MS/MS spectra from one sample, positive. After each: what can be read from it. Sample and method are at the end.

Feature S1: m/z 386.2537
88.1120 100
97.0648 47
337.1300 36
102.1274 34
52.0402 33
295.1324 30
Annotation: Ion formula C20H36NO6+; adduct and structure open. This scan alone may not settle the call. The spectrum may be mixed. RT = 1705 s CE 30.
Assigned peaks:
  m/z 102.1274 C6H16N+
  m/z 97.0648 C6H9O+
  m/z 88.1120 C5H14N+

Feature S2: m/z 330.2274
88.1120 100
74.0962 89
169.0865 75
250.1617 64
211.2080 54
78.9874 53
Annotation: Tentative composition C17H32NO5+. This scan alone may not settle the call. The spectrum may be mixed. RT = 1705 s CE 30.
Assigned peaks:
  m/z 169.0865 C9H13O3+
  m/z 88.1120 C5H14N+
  m/z 74.0962 C4H12N+

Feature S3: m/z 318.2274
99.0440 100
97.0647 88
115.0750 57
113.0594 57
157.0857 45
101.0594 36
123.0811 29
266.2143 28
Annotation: Tentative composition C16H32NO5+. The spectrum may be mixed. RT = 1705 s CE 30.
Assigned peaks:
  m/z 157.0857 C8H13O3+
  m/z 123.0811 C8H11O+
  m/z 115.0750 C6H11O2+
  m/z 113.0594 C6H9O2+
  m/z 101.0594 C5H9O2+
  m/z 99.0440 C5H7O2+
  m/z 97.0647 C6H9O+

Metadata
Species: Caenorhabditis elegans
Acquired on: Thermo Orbitrap ID-X Tribrid
Genotype: osm-8(dr170) mutant
Material: whole worms (day 1 adults)
Medium: NGM plates with OP50, 51 mM NaCl
Time: day 1 adult
Method: positive mode lipidomics, C18
Sample: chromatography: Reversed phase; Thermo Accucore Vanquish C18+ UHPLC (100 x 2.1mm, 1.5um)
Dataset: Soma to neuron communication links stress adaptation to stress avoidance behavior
